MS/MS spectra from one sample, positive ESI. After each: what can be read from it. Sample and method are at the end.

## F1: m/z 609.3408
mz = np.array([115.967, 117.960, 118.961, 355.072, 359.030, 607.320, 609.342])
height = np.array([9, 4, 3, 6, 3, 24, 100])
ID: Reads as siloxane background ion. A better scan would help confirm this. tR 11.1 min.

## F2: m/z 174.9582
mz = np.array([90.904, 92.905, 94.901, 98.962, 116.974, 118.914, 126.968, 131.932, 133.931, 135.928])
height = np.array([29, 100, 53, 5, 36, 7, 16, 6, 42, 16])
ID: Reads as inorganic or metal-containing ion. tR 11.1 min.

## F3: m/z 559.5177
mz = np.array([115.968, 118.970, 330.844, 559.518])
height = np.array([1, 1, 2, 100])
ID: The ion is C34H68N2NaO2+. This ion alone may not settle the call. tR 11.3 min.

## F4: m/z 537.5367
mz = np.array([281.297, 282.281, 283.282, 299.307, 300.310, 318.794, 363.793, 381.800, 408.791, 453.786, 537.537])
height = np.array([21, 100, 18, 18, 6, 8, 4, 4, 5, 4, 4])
assignment = ["C18H37N2+", "C18H36NO+", "", "C18H39N2O+", "", "", "", "", "", "", "C34H69N2O2+ precursor"]
ID: [M+H]+ of C34H68N2O2; a weak lead is N-[2-(hexadecanoylamino)ethyl]hexadecanamide, CCCCCCCCCCCCCCCC(=O)NCCNC(=O)CCCCCCCCCCCCCCC or something close to it. Class: Fatty Acyls. tR 11.4 min.
Candidates for C34H68N2O2 [M+H]+, with the chance of each: N-[2-(hexadecanoylamino)ethyl]hexadecanamide, CCCCCCCCCCCCCCCC(=O)NCCNC(=O)CCCCCCCCCCCCCCC 0.66; not listed 0.34

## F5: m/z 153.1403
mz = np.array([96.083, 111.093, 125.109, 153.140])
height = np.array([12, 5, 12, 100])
assignment = ["C6H10N+ (loss of C3H7N)", "C6H11N2+ (loss of C3H6)", "C7H13N2+ (loss of C2H4)", "C9H17N2+ precursor"]
ID: The ion is C9H17N2+. Class: Azepanes. A better scan would help confirm this. tR 11.5 min.

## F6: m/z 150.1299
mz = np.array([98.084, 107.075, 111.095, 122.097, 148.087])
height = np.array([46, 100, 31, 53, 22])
assignment = ["", "", "", "C8H12N+ (loss of C2H4)", ""]
ID: Best ion formula, uncertain: C10H16N+. A better scan would help confirm this. tR 12.0 min.

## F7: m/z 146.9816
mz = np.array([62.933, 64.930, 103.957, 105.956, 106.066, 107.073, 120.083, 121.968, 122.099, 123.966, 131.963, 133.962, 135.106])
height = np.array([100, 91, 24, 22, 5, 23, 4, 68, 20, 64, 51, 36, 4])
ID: Reads as inorganic or metal-containing ion. tR 12.2 min.

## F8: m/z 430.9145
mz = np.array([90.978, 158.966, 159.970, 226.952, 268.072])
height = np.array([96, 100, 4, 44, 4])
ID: Reads as inorganic or metal-containing ion. tR 12.2 min.

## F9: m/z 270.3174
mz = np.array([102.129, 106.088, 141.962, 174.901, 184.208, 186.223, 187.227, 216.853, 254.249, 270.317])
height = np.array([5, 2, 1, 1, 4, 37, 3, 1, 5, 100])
assignment = ["C6H16N+", "", "", "", "C12H26N+ (loss of C6H14)", "C12H28N+ (loss of C6H12)", "", "", "", "C18H40N+ precursor"]
ID: The ion is C18H40N+. Class: Organonitrogen compounds. A better scan would help confirm this. tR 12.2 min.

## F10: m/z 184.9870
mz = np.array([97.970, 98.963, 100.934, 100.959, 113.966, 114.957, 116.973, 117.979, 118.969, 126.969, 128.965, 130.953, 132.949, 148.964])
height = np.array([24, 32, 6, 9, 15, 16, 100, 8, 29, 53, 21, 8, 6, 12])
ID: Reads as inorganic or metal-containing ion. tR 12.2 min.

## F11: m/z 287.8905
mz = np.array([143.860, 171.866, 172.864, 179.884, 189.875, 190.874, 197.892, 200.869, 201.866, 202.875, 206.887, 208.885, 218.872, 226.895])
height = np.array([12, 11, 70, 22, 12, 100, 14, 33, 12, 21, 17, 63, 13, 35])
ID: Reads as inorganic or metal-containing ion. tR 12.3 min.

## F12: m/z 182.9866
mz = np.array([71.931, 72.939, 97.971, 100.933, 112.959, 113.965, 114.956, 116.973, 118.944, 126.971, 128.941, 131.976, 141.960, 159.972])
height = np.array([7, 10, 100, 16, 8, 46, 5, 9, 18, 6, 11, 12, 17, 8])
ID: Reads as inorganic or metal-containing ion. tR 12.4 min.

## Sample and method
Acquired on: maXis
Run type: blank
Method: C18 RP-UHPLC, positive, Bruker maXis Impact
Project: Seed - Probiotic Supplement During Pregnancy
